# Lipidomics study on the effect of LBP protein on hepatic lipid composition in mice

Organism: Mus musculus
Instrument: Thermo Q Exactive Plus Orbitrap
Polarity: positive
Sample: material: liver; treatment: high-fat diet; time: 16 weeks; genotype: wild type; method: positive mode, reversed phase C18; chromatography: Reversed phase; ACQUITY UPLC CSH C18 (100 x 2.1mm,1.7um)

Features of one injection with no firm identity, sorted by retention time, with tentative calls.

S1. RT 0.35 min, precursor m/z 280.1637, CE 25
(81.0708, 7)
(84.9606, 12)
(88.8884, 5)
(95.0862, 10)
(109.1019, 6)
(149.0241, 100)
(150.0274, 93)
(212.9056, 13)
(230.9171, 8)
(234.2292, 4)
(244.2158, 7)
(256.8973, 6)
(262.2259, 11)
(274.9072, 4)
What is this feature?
The ion is C16H23O4+. What was isolated is the M+1 isotope of that ion. The spectrum may be mixed.

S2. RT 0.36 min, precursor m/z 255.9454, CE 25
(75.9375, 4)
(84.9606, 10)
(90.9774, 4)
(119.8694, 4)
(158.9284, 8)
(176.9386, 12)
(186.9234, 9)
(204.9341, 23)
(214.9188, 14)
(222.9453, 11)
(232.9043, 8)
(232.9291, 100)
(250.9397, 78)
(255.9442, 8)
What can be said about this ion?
Reads as inorganic or metal-containing ion.

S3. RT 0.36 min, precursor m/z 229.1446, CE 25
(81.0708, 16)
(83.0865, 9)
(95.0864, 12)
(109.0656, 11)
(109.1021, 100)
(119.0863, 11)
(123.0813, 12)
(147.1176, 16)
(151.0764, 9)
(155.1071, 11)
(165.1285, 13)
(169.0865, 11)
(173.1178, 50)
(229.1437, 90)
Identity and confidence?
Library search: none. No formula scored well. Mass differences fit CH2O2 + H2O to 165.1285. Fragments with one fitting formula: 165.1285 C11H17O+, 123.0813 C8H11O+, 109.1021 C8H13+, 109.0656 C7H9O+, 95.0864 C7H11+, 83.0865 C6H11+, 81.0708 C6H9+.

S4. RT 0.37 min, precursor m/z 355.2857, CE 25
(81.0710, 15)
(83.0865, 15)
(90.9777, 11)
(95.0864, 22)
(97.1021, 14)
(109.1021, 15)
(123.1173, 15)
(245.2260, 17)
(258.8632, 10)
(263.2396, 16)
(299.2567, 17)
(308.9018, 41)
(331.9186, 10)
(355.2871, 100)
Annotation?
The ion is C21H39O4+.

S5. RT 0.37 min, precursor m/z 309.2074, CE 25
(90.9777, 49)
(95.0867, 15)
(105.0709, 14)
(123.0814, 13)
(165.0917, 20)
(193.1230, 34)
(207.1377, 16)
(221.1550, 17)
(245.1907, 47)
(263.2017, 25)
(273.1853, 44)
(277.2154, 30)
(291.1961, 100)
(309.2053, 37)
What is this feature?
The ion is C18H29O4+. Another ion of the same compound would help confirm this.

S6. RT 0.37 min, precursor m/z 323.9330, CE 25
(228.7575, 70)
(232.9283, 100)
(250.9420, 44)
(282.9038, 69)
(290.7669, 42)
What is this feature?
Reads as inorganic or metal-containing ion.

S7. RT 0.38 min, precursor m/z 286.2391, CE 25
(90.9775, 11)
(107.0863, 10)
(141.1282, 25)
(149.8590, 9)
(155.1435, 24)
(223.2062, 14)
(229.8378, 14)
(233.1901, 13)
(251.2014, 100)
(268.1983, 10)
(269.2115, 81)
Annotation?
The ion is C16H32NO3+. A better scan would help confirm this.

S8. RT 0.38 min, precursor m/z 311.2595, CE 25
(81.0708, 47) = C6H9+
(95.0864, 30) = C7H11+
(109.1018, 31) = C8H13+
(121.1022, 26) = C9H13+
(123.1175, 26) = C9H15+
(133.1017, 18) = C10H13+
(141.1277, 21) = C9H17O+
(164.9214, 52)
(247.2061, 22)
(265.2177, 23) = C17H29O2+
(275.2011, 100)
(279.2342, 31) = C18H31O2+
(293.2110, 76)
(311.2585, 24) = C19H35O3+ (precursor)
Which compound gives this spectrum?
Tentative composition C19H35O3+. This spectrum alone may not be enough to confirm it. The spectrum may be mixed.

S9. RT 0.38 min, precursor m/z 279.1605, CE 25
(80.9487, 5)
(81.0709, 6) = C6H9+
(95.0864, 7) = C7H11+
(107.0865, 2)
(109.1020, 4) = C8H13+
(121.1018, 4)
(123.1176, 3)
(135.1177, 2)
(137.1332, 2)
(149.0240, 100) = C8H5O3+
(243.2116, 3)
(261.2218, 4)
Best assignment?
C16H23O4+; most likely C16H22O4 as [M+H]+. No structure assigned. Likely class: Benzene and substituted derivatives.
Candidates for C16H22O4 [M+H]+, with the chance of each: Dibutyl phthalate, CCCCOC(=O)c1ccccc1C(=O)OCCCC: 30% | Diisobutyl phthalate, CC(C)COC(=O)c1ccccc1C(=O)OCC(C)C: 8% | not listed: 62%

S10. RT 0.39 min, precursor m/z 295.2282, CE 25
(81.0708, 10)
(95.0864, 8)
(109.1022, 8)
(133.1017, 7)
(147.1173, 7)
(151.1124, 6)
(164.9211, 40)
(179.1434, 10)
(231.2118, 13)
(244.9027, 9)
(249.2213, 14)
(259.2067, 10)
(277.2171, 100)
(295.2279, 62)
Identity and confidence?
The ion is C18H31O3+. A better scan would help confirm this.

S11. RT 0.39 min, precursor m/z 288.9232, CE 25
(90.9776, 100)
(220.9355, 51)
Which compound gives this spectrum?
Reads as inorganic or metal-containing ion.

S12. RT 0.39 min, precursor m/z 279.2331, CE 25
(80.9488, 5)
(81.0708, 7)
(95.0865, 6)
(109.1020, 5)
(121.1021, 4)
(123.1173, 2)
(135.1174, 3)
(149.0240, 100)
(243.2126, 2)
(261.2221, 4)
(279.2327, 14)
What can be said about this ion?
The ion is C18H31O2+. Much of the strong signal is not assigned to this ion. The spectrum may be mixed.

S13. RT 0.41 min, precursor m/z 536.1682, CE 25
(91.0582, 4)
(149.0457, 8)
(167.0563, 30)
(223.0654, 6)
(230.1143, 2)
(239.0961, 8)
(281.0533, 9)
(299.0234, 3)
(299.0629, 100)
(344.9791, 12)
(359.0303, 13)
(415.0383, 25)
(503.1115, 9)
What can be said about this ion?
Reads as siloxane background ion.

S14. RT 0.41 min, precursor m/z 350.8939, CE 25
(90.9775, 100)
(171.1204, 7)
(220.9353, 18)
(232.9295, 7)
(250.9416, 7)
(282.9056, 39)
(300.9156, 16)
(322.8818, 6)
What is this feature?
Reads as inorganic or metal-containing ion.

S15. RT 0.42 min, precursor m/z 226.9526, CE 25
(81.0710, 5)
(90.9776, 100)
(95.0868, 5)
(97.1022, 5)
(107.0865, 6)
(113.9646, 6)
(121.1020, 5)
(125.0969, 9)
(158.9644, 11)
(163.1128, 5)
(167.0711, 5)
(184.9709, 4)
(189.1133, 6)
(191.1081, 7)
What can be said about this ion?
Reads as salt cluster ion (C3HO4F3Na3+). A better scan would help confirm this. The spectrum may be mixed.

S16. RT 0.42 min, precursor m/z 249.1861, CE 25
(91.0551, 15) = C7H7+
(107.0866, 14) = C8H11+
(119.0868, 16) = C9H11+
(121.1024, 18) = C9H13+
(133.1026, 14) = C10H13+
(135.1180, 13) = C10H15+
(147.1174, 18) = C11H15+
(161.0970, 23) = C11H13O+
(203.1807, 24) = C15H23+
(221.1907, 25)
(230.0710, 13)
(231.1759, 22) = C16H23O+
(231.2117, 21)
(249.1866, 100) = C16H25O2+ (precursor)
Identity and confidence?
The ion is C16H25O2+.

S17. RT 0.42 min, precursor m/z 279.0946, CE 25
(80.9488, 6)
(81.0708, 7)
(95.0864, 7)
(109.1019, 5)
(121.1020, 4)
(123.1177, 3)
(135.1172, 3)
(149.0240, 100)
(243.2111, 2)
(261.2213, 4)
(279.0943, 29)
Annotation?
Tentative composition C18H16OP+. This spectrum alone may not be enough to confirm it. Much of the strong signal is not assigned to this ion. The spectrum may be mixed.

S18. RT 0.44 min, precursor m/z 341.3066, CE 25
(80.9486, 22)
(81.0709, 40) = C6H9+
(83.0865, 40) = C6H11+
(95.0860, 30) = C7H11+
(97.1020, 31) = C7H13+
(109.1022, 24) = C8H13+
(111.1177, 21) = C8H15+
(123.1179, 22) = C9H15+
(155.1436, 23) = C10H19O+
(245.2276, 26) = C18H29+
(263.2368, 47)
(281.2478, 25)
(299.2587, 100)
(341.3057, 45) = C21H41O3+ (precursor)
Which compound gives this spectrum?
C21H41O3+; most likely C21H40O3 as [M+H]+. No structure assigned.

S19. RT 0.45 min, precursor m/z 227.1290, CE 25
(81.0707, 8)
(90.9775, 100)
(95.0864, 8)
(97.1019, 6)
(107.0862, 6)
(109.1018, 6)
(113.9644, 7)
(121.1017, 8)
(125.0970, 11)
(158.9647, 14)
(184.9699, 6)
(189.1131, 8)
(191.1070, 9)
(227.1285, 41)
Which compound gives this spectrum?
Tentative composition C12H19O4+. Much of the strong signal is not assigned to this ion. The spectrum may be mixed.

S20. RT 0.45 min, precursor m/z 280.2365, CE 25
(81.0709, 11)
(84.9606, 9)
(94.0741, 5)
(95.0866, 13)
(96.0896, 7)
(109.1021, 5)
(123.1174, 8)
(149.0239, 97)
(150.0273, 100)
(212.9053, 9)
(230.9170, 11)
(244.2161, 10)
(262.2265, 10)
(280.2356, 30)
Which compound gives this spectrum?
The ion is C18H31O2+. What was isolated is the M+1 isotope of that ion. The spectrum may be mixed.

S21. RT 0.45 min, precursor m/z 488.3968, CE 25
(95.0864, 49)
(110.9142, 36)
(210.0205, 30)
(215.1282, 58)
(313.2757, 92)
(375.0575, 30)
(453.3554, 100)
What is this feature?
The ion is C27H54NO6+. A better scan would help confirm this.

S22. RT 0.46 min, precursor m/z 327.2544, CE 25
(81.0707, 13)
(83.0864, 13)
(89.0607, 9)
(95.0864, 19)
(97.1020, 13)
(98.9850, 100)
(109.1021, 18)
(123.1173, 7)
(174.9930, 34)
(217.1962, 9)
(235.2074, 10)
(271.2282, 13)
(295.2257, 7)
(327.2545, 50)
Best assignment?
The ion is C19H35O4+. A better scan would help confirm this.

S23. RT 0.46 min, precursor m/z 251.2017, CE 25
(81.0707, 23) = C6H9+
(93.0707, 17) = C7H9+
(95.0863, 34) = C7H11+
(98.9851, 100)
(107.0862, 22) = C8H11+
(109.1017, 34) = C8H13+
(119.0865, 14) = C9H11+
(121.1021, 31) = C9H13+
(123.1174, 16) = C9H15+
(135.0810, 15) = C9H11O+
(135.1177, 16) = C10H15+
(215.1805, 23) = C16H23+
(233.1912, 28) = C16H25O+
(251.2016, 99) = C16H27O2+ (precursor)
Best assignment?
The ion is C16H27O2+.

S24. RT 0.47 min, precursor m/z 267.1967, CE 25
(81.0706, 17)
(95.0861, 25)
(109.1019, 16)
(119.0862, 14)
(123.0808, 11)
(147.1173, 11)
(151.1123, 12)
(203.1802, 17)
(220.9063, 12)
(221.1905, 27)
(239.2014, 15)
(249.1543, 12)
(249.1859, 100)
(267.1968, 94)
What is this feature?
The ion is C16H27O3+.

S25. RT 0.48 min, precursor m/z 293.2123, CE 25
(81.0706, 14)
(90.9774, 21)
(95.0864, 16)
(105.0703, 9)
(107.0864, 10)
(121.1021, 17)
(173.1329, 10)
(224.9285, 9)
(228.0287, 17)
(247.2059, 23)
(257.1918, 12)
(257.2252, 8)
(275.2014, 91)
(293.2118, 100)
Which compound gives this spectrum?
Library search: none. No formula scored well. Mass differences fit 2 H2O to 257.1918. Fragments with one fitting formula: 121.1021 C9H13+, 107.0864 C8H11+, 105.0703 C8H9+, 95.0864 C7H11+, 81.0706 C6H9+.

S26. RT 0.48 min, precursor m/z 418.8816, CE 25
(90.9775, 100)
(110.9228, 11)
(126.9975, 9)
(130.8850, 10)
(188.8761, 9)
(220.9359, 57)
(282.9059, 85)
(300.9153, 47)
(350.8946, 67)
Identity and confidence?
Reads as inorganic or metal-containing ion.

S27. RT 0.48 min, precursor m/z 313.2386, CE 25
(81.0709, 39) = C6H9+
(83.0865, 39) = C6H11+
(90.9777, 43)
(95.0863, 55) = C7H11+
(97.1019, 51) = C7H13+
(109.1015, 45) = C8H13+
(121.1021, 28) = C9H13+
(123.1177, 36) = C9H15+
(164.9213, 25)
(182.9040, 33)
(217.1959, 24)
(271.2267, 100)
(277.2175, 53) = C18H29O2+
(295.2270, 84)
Which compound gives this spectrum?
The ion is C18H33O4+. The spectrum may be mixed.

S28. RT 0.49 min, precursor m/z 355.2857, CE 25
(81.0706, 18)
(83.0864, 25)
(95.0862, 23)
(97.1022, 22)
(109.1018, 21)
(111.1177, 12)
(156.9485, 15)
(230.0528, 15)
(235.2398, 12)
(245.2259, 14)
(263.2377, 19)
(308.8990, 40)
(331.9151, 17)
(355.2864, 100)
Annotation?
Tentative composition C21H39O4+. May be an in-source fragment.

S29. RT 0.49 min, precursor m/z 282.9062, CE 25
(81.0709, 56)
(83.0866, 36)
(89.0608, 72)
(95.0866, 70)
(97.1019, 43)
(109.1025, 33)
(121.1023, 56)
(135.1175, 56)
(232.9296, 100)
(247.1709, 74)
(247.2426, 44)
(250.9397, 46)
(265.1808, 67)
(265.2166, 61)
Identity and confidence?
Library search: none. No formula scored well. Fragments with one fitting formula: 81.0709 C6H9+. The spectrum may be mixed.
